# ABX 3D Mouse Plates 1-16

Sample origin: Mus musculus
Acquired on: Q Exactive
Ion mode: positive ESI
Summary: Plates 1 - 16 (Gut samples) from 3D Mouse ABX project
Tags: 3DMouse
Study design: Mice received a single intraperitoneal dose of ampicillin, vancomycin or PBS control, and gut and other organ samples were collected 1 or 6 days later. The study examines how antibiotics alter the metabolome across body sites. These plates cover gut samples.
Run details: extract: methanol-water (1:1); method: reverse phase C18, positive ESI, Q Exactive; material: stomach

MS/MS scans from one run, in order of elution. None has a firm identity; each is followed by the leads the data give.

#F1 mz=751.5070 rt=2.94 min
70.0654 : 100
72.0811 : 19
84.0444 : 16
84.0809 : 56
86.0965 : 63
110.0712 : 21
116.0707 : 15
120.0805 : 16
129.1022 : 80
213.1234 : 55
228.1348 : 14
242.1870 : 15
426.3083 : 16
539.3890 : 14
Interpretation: Low-mass fragments fit 120.0805 C8H10N+, 116.0707 C5H10NO2+, 110.0712 C5H8N3+, 86.0965 C5H12N+, 84.0809 C5H10N+, 84.0444 C4H6NO+, 72.0811 C4H10N+, 70.0654 C4H8N+. Formula: undetermined. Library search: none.

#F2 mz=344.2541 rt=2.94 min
70.0654 : 55 = C4H8N+
71.0687 : 4
72.0810 : 51 = C4H10N+
84.0808 : 4 = C5H10N+
86.0965 : 100 = C5H12N+
120.0808 : 36 = C8H10N+
121.0843 : 3
129.1023 : 8
173.1288 : 4 = C8H17N2O2+
185.1648 : 64 = C10H21N2O+
186.1684 : 4
201.1232 : 5 = C9H17N2O3+
213.1599 : 22 = C11H21N2O2+
231.1700 : 4 = C11H23N2O3+
Interpretation: Tentatively Val-Leu-Ile, CCC(C)C(NC(=O)C(CC(C)C)NC(=O)C(N)C(C)C)C(=O)O or a related isomer (C17H33N3O4, [M+H]+). Likely class: Polypeptides. (p = 0.51).
Candidates for C17H33N3O4 [M+H]+, with the chance of each: Val-Ile-Ile, CCC(C)C(NC(=O)C(NC(=O)C(N)C(C)C)C(C)CC)C(=O)O: 0.06; Val-Ile-Leu, CCC(C)C(NC(=O)C(N)C(C)C)C(=O)NC(CC(C)C)C(=O)O: 0.04; Val-Leu-Ile, CCC(C)C(NC(=O)C(CC(C)C)NC(=O)C(N)C(C)C)C(=O)O: 0.03; none of these: 0.87

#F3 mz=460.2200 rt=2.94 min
70.0654 : 45 = C4H8N+
72.0811 : 27 = C4H10N+
84.0445 : 9 = C4H6NO+
84.0810 : 18 = C5H10N+
86.0965 : 56 = C5H12N+
87.0997 : 4
102.0548 : 4 = C4H8NO2+
110.0714 : 10 = C5H8N3+
116.0705 : 4 = C5H10NO2+
120.0808 : 16 = C8H10N+
129.1021 : 20
197.1285 : 5 = C10H17N2O2+
201.1231 : 4 = C9H17N2O3+
460.2204 : 100 = C25H31N3NaO4+ precursor
Interpretation: Ion C25H31N3NaO4+, likely [M+Na]+ of C25H31N3O4; structure open. (p = 0.76).
Candidates for C25H31N3O4 [M+Na]+, with the chance of each: Dicoumaroyl Spermidine, O=C(C=Cc1ccc(O)cc1)NCCCCNCCCNC(=O)C=Cc1ccc(O)cc1: 0.14; O=C1CC(c2ccc(O)cc2)NCCCN(C(=O)C=Cc2ccc(O)cc2)CCCCN1: 0.13; Lunarine, O=C1CCC23C=CC(=O)NCCCCNCCCNC(=O)C=Cc4ccc(c2c4)OC3C1: 0.08; none of these: 0.65

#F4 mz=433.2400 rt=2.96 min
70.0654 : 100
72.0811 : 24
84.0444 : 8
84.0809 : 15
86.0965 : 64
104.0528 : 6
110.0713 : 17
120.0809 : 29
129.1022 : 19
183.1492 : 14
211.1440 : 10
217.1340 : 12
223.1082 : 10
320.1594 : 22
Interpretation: Low-mass fragments fit 120.0809 C8H10N+, 110.0713 C5H8N3+, 86.0965 C5H12N+, 84.0809 C5H10N+, 84.0444 C4H6NO+, 72.0811 C4H10N+, 70.0654 C4H8N+. Candidate ion formulas, none certain: C17H33N6O7+ (score 0.25, explains 97%). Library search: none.

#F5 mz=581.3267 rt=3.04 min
70.0654 : 62 = C4H8N+
72.0810 : 28 = C4H10N+
84.0808 : 18 = C5H10N+
86.0965 : 57 = C5H12N+
110.0713 : 17 = C5H8N3+
120.0805 : 15 = C8H10N+
129.1021 : 21
268.1263 : 23 = C10H19N3NaO4+
309.1527 : 18
337.1486 : 15 = C13H22N4NaO5+
355.1587 : 89 = C13H24N4NaO6+
422.2372 : 14 = C18H33N5NaO5+
468.2429 : 45 = C19H35N5NaO7+
581.3278 : 100 = C25H46N6NaO8+ precursor
Interpretation: Ion C25H46N6NaO8+, likely [M+Na]+ of C25H46N6O8; structure open. Another ion of the same compound would help confirm this. (p = 0.79)

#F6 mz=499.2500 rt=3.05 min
70.0654 : 91 = C4H8N+
72.0810 : 52 = C4H10N+
84.0445 : 16 = C4H6NO+
84.0809 : 30 = C5H10N+
86.0965 : 100 = C5H12N+
110.0712 : 28 = C5H8N3+
120.0807 : 17 = C8H10N+
129.1022 : 35
177.0545 : 46 = C10H9O3+
234.1125 : 22 = C13H16NO3+
322.2115 : 18
358.1735 : 15 = C17H25N3NaO4+
455.2274 : 19
499.2561 : 48 = C24H36N4NaO6+ precursor
Interpretation: Ion C24H36N4NaO6+, likely [M+Na]+ of C24H36N4O6; structure open. A better scan would help confirm this. (p = 0.73).
Candidates for C24H36N4O6 [M+Na]+, with the chance of each: CCC(C)C(N)C(=O)NC(C(=O)NC(Cc1ccccc1)C(=O)N1CCCC1C(=O)O)C(C)O (in silico): 0.07; CCC(C)C(NC(=O)C(N)C(C)O)C(=O)NC(Cc1ccccc1)C(=O)N1CCCC1C(=O)O (in silico): 0.03; none of these: 0.90

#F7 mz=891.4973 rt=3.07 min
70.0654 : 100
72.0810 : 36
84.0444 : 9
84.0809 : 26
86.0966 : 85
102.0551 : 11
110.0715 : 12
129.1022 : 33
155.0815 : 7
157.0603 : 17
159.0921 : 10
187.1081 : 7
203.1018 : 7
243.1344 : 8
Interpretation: Low-mass fragments fit 159.0921 C10H11N2+, 157.0603 C6H9N2O3+, 155.0815 C7H11N2O2+, 110.0715 C5H8N3+, 102.0551 C4H8NO2+, 86.0966 C5H12N+, 84.0809 C5H10N+, 84.0444 C4H6NO+, 72.0810 C4H10N+, 70.0654 C4H8N+. Formula: undetermined. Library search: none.

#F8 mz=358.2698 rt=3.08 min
70.0654 : 13 = C4H8N+
86.0965 : 100 = C5H12N+
120.0809 : 4
129.1020 : 4
199.1805 : 30 = C11H23N2O+
227.1755 : 10 = C12H23N2O2+
245.1857 : 6 = C12H25N2O3+
Interpretation: Ion C18H36N3O4+, likely [M+H]+ of C18H35N3O4; structure open. (p = 0.98).
Candidates for C18H35N3O4 [M+H]+, with the chance of each: Leu-leu-leu, CC(C)CC(N)C(=O)NC(CC(C)C)C(=O)NC(CC(C)C)C(=O)O: 0.15; Ile-Ile-Ile, CCC(C)C(N)C(=O)NC(C(=O)NC(C(=O)O)C(C)CC)C(C)CC: 0.04; none of these: 0.81

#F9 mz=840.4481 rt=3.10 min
70.0655 : 37 = C4H8N+
72.0811 : 29 = C4H10N+
74.0605 : 10 = C3H8NO+
84.0446 : 7 = C4H6NO+
84.0809 : 8 = C5H10N+
86.0965 : 21 = C5H12N+
110.0713 : 100 = C5H8N3+
129.1024 : 9
136.0754 : 6 = C8H10NO+
213.0867 : 12 = C9H13N2O4+
239.1143 : 7 = C10H15N4O3+
267.1081 : 15
312.1553 : 4
467.2270 : 6 = C24H35O9+
Interpretation: Tentative composition C42H62N7O11+. Another ion of the same compound would help confirm this. (p = 0.65)

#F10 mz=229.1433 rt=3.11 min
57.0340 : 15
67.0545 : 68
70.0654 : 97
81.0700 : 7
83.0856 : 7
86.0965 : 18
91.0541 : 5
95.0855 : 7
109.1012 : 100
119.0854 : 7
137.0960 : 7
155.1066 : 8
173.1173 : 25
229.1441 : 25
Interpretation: Low-mass fragments fit 173.1173 C9H17O3+, 155.1066 C9H15O2+, 137.0960 C9H13O+, 109.1012 C8H13+, 95.0855 C7H11+, 86.0965 C5H12N+, 83.0856 C6H11+, 81.0700 C6H9+, 70.0654 C4H8N+, 67.0545 C5H7+, 57.0340 C3H5O+. Formula: undetermined. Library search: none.

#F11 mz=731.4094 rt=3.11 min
70.0654 : 100 = C4H8N+
72.0810 : 13 = C4H10N+
84.0446 : 9 = C4H6NO+
84.0808 : 9 = C5H10N+
86.0965 : 39 = C5H12N+
120.0808 : 19 = C8H10N+
129.1023 : 10
147.0763 : 13 = C5H11N2O3+
217.1336 : 37 = C13H17N2O+
244.0922 : 16 = C9H14N3O5+
245.1285 : 17 = C14H17N2O2+
261.1197 : 26
359.1718 : 13
505.2406 : 27 = C23H33N6O7+
Interpretation: Tentative composition C35H55N8O9+. (p = 0.65)

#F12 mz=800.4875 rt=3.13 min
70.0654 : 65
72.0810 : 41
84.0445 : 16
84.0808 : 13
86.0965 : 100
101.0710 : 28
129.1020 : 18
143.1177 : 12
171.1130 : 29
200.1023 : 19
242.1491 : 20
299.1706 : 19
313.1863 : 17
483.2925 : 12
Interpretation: Low-mass fragments fit 171.1130 C8H15N2O2+, 143.1177 C7H15N2O+, 101.0710 C4H9N2O+, 86.0965 C5H12N+, 84.0808 C5H10N+, 84.0445 C4H6NO+, 72.0810 C4H10N+, 70.0654 C4H8N+. Formula: undetermined. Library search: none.

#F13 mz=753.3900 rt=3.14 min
70.0654 : 100 = C4H8N+
72.0810 : 29 = C4H10N+
74.0600 : 5 = C3H8NO+
84.0446 : 23 = C4H6NO+
84.0809 : 25 = C5H10N+
86.0965 : 75 = C5H12N+
101.0708 : 5 = C4H9N2O+
102.0549 : 7 = C4H8NO2+
110.0711 : 20 = C5H8N3+
120.0805 : 20 = C8H10N+
129.1021 : 33
130.0501 : 5 = C5H8NO3+
136.0753 : 5 = C8H10NO+
187.1074 : 5 = C8H15N2O3+
Interpretation: Tentative composition C35H54N8NaO9+. Another ion of the same compound would help confirm this. (p = 0.62)

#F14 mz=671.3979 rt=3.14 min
70.0654 : 100 = C4H8N+
72.0810 : 22 = C4H10N+
84.0445 : 7 = C4H6NO+
84.0808 : 8 = C5H10N+
86.0965 : 33 = C5H12N+
129.1022 : 9
185.1647 : 18 = C10H21N2O+
199.1077 : 32 = C9H15N2O3+
213.1597 : 15 = C11H21N2O2+
215.1391 : 11 = C10H19N2O3+
227.1027 : 30 = C10H15N2O4+
243.1339 : 15 = C11H19N2O4+
358.1974 : 43 = C16H28N3O6+
459.2457 : 6 = C20H35N4O8+
Interpretation: Ion C31H55N6O10+, likely [M+H]+ of C31H54N6O10; structure open. (p = 0.82)

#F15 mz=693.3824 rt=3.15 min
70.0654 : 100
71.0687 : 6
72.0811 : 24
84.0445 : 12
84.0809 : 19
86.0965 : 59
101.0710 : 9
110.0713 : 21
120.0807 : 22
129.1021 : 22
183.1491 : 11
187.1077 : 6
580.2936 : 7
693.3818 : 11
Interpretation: Low-mass fragments fit 120.0807 C8H10N+, 110.0713 C5H8N3+, 101.0710 C4H9N2O+, 86.0965 C5H12N+, 84.0809 C5H10N+, 84.0445 C4H6NO+, 72.0811 C4H10N+, 70.0654 C4H8N+. Formula: undetermined. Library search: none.

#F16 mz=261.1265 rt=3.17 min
81.0700 : 19 = C6H9+
83.0856 : 16 = C6H11+
100.1120 : 45 = C6H14N+
112.0393 : 21 = C5H6NO2+
115.0576 : 18 = C6H11S+
116.0165 : 22 = C4H6NOS+
116.0528 : 15 = C5H10NS+
130.0499 : 16 = C5H8NO3+
141.0730 : 16 = C8H13S+
158.0997 : 100 = C8H16NS+
158.1174 : 59 = C8H16NO2+
162.0220 : 20 = C5H8NO3S+
244.1001 : 42 = C11H18NO3S+
261.1265 : 46 = C11H21N2O3S+ precursor
Interpretation: Tentatively 2-[(2-pentyl-1,3-thiazolidine-4-carbonyl)amino]acetic acid, CCCCCC1NC(C(=O)NCC(=O)O)CS1 or a related isomer (C11H20N2O3S, [M+H]+). Likely class: Carboxylic acids and derivatives. (p = 0.66).
Candidates for C11H20N2O3S [M+H]+, with the chance of each: 2-[(2-pentyl-1,3-thiazolidine-4-carbonyl)amino]acetic acid, CCCCCC1NC(C(=O)NCC(=O)O)CS1: 0.66; none of these: 0.34

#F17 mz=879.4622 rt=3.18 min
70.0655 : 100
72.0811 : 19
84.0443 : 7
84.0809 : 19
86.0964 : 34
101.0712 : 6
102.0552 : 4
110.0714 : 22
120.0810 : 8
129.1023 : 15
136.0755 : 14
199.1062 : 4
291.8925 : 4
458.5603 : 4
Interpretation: Low-mass fragments fit 136.0755 C8H10NO+, 120.0810 C8H10N+, 110.0714 C5H8N3+, 101.0712 C4H9N2O+, 86.0964 C5H12N+, 84.0809 C5H10N+, 84.0443 C4H6NO+, 72.0811 C4H10N+, 70.0655 C4H8N+. Formula: undetermined. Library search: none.

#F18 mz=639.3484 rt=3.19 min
56.0499 : 8 = C3H6N+
70.0654 : 100 = C4H8N+
72.0811 : 32 = C4H10N+
74.0603 : 8 = C3H8NO+
84.0446 : 15 = C4H6NO+
84.0809 : 25 = C5H10N+
86.0965 : 83 = C5H12N+
110.0713 : 20 = C5H8N3+
120.0807 : 23 = C8H10N+
129.1023 : 27
136.0755 : 13 = C8H10NO+
183.1488 : 13 = C10H19N2O+
331.0804 : 8
639.3438 : 8 = C31H48N6NaO7+ precursor
Interpretation: Ion C31H48N6NaO7+, likely [M+Na]+ of C31H48N6O7; structure open. Likely class: Polypeptides. Another ion of the same compound would help confirm this. (p = 0.87)

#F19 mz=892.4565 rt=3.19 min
70.0654 : 100 = C4H8N+
72.0810 : 35 = C4H10N+
86.0965 : 13 = C5H12N+
110.0712 : 12 = C5H8N3+
125.0710 : 43 = C6H9N2O+
136.0757 : 57 = C8H10NO+
147.0764 : 21 = C5H11N2O3+
159.0916 : 40 = C10H11N2+
171.1492 : 29 = C9H19N2O+
199.1437 : 16 = C10H19N2O2+
248.1236 : 21 = C9H18N3O5+
256.1452 : 49 = C15H18N3O+
284.1389 : 50 = C16H18N3O2+
531.2556 : 24
Interpretation: [M+H]+ of C44H61N9O11; probably CC(C)C(N)C(=O)NC(C(=O)NC(Cc1ccc(O)cc1)C(=O)N1CCCC1C(=O)NC(Cc1c[nH]c2ccccc12)C(=O)NC(C(=O)NC(CCC(N)=O)C(=O)O)C(C)O)C(C)C or a near isomer. Likely class: Polypeptides. (p = 0.77).
Candidates for C44H61N9O11 [M+H]+, with the chance of each: CC(C)C(N)C(=O)NC(C(=O)NC(Cc1ccc(O)cc1)C(=O)N1CCCC1C(=O)NC(Cc1c[nH]c2ccccc12)C(=O)NC(C(=O)NC(CCC(N)=O)C(=O)O)C(C)O)C(C)C: 0.77; none of these: 0.23

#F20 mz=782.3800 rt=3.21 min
70.0654 : 100 = C4H8N+
72.0811 : 35 = C4H10N+
84.0444 : 18 = C4H6NO+
84.0809 : 33 = C5H10N+
86.0965 : 66 = C5H12N+
87.0554 : 6 = C3H7N2O+
101.0711 : 5 = C4H9N2O+
102.0553 : 7 = C4H8NO2+
110.0711 : 18 = C5H8N3+
120.0808 : 22 = C8H10N+
129.1020 : 35
136.0757 : 20 = C8H10NO+
159.0915 : 7 = C10H11N2+
618.3269 : 4
Interpretation: Ion C35H53N9NaO10+, likely [M+Na]+ of C35H53N9O10; structure open. Another ion of the same compound would help confirm this. (p = 0.71)

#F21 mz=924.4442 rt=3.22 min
70.0654 : 65 = C4H8N+
72.0811 : 28 = C4H10N+
84.0445 : 17 = C4H6NO+
84.0807 : 26 = C5H10N+
86.0966 : 25 = C5H12N+
87.0554 : 13 = C3H7N2O+
120.0808 : 100 = C8H10N+
129.1021 : 14
187.1075 : 23 = C8H15N2O3+
221.1287 : 21 = C12H17N2O2+
249.1238 : 21 = C13H17N2O3+
262.1183 : 18 = C13H16N3O3+
277.1188 : 13
360.1543 : 13
Interpretation: Tentative composition C44H62N9O13+. (p = 0.65)

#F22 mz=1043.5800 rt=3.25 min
70.0654 : 100 = C4H8N+
72.0810 : 10 = C4H10N+
86.0964 : 32 = C5H12N+
98.0600 : 6 = C5H8NO+
126.0550 : 11 = C6H8NO2+
136.0755 : 24 = C8H10NO+
169.0973 : 10 = C8H13N2O2+
183.1491 : 27 = C10H19N2O+
185.0918 : 6 = C8H13N2O3+
195.1128 : 4 = C10H15N2O2+
211.1441 : 11 = C11H19N2O2+
233.1301 : 17
261.1236 : 5 = C14H17N2O3+
358.1743 : 5 = C15H20N9O2+
Interpretation: Tentative composition C50H79N10O14+. Another ion of the same compound would help confirm this. (p = 0.68)

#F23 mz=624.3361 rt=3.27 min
70.0654 : 95 = C4H8N+
72.0810 : 52 = C4H10N+
84.0445 : 24 = C4H6NO+
84.0809 : 37 = C5H10N+
86.0965 : 100 = C5H12N+
102.0550 : 11 = C4H8NO2+
110.0714 : 24 = C5H8N3+
120.0806 : 31 = C8H10N+
129.1022 : 36
136.0757 : 14 = C8H10NO+
251.1363 : 16 = C11H20N2NaO3+
348.1892 : 38 = C16H27N3NaO4+
511.2526 : 43 = C25H36N4NaO6+
624.3367 : 61 = C31H47N5NaO7+ precursor
Interpretation: Tentative composition C31H47N5NaO7+. (p = 0.58)

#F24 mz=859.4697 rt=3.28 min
70.0654 : 100 = C4H8N+
72.0811 : 23 = C4H10N+
84.0444 : 12 = C4H6NO+
84.0809 : 10 = C5H10N+
86.0965 : 36 = C5H12N+
101.0707 : 10 = C4H9N2O+
120.0807 : 10 = C8H10N+
129.1020 : 11
214.1551 : 10 = C10H20N3O2+
217.1338 : 16 = C13H17N2O+
244.0925 : 11 = C9H14N3O5+
245.1291 : 10 = C14H17N2O2+
261.1191 : 13 = C9H17N4O5+
505.2395 : 10
Interpretation: Ion C40H63N10O11+, likely [M+H]+ of C40H62N10O11; structure open. (p = 0.73)

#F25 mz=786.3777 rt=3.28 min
70.0654 : 100 = C4H8N+
72.0811 : 43 = C4H10N+
84.0446 : 12 = C4H6NO+
84.0808 : 20 = C5H10N+
86.0965 : 60 = C5H12N+
101.0710 : 7 = C4H9N2O+
102.0548 : 6 = C4H8NO2+
110.0713 : 19 = C5H8N3+
120.0808 : 15 = C8H10N+
129.1023 : 26
136.0760 : 13 = C8H10NO+
356.1950 : 6 = C18H27N3NaO3+
499.2502 : 6
786.3842 : 6 = C39H53N7NaO9+ precursor
Interpretation: [M+Na]+ of C39H53N7O9; probably CC(C)C(N)C(=O)NC(C(=O)NC(Cc1ccc(O)cc1)C(=O)N1CCCC1C(=O)NC(Cc1c[nH]c2ccccc12)C(=O)NC(C(=O)O)C(C)O)C(C)C or a near isomer. Another ion of the same compound would help confirm this. (p = 0.73)

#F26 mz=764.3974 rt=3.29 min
70.0654 : 100 = C4H8N+
72.0810 : 31 = C4H10N+
86.0964 : 25 = C5H12N+
125.0709 : 43 = C6H9N2O+
136.0757 : 52 = C8H10NO+
159.0916 : 33 = C10H11N2+
171.1491 : 30 = C9H19N2O+
199.1441 : 20 = C10H19N2O2+
256.1447 : 41 = C15H18N3O+
284.1392 : 49 = C16H18N3O2+
289.1183 : 17 = C15H17N2O4+
306.1439 : 10 = C15H20N3O4+
385.1882 : 13
403.1980 : 46 = C20H27N4O5+
Interpretation: [M+H]+ of C39H53N7O9; probably CC(C)C(N)C(=O)NC(C(=O)NC(Cc1ccc(O)cc1)C(=O)N1CCCC1C(=O)NC(Cc1c[nH]c2ccccc12)C(=O)NC(C(=O)O)C(C)O)C(C)C or a near isomer. Likely class: Polypeptides. (p = 0.77).
Candidates for C39H53N7O9 [M+H]+, with the chance of each: CC(C)C(N)C(=O)NC(C(=O)NC(Cc1ccc(O)cc1)C(=O)N1CCCC1C(=O)NC(Cc1c[nH]c2ccccc12)C(=O)NC(C(=O)O)C(C)O)C(C)C: 0.77; none of these: 0.23

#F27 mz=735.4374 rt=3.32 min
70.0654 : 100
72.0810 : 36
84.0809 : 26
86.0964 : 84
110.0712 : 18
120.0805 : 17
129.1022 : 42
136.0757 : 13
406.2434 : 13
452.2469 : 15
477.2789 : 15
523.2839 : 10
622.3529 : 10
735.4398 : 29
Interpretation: Low-mass fragments fit 136.0757 C8H10NO+, 120.0805 C8H10N+, 110.0712 C5H8N3+, 86.0964 C5H12N+, 84.0809 C5H10N+, 72.0810 C4H10N+, 70.0654 C4H8N+. Formula: undetermined. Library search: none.

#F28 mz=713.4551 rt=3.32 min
70.0654 : 56 = C4H8N+
72.0810 : 37 = C4H10N+
84.0445 : 16 = C4H6NO+
86.0965 : 100 = C5H12N+
101.0709 : 19 = C4H9N2O+
110.0713 : 22 = C5H8N3+
129.1023 : 12
143.1180 : 12 = C7H15N2O+
171.1127 : 21 = C8H15N2O2+
200.1028 : 13 = C8H14N3O3+
242.1498 : 24 = C11H20N3O3+
299.1708 : 10
313.1864 : 10
483.2941 : 10
Interpretation: Tentative composition C33H61N8O9+. (p = 0.53)

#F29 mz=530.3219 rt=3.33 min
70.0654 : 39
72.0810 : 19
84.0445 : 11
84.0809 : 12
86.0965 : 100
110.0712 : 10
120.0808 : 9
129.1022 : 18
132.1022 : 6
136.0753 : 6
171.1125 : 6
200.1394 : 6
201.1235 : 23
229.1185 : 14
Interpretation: Low-mass fragments fit 171.1125 C8H15N2O2+, 136.0753 C8H10NO+, 132.1022 C6H14NO2+, 120.0808 C8H10N+, 110.0712 C5H8N3+, 86.0965 C5H12N+, 84.0809 C5H10N+, 84.0445 C4H6NO+, 72.0810 C4H10N+, 70.0654 C4H8N+. Candidate ion formulas, none certain: C29H44N3O6+ (score 0.45, explains 97%). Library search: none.
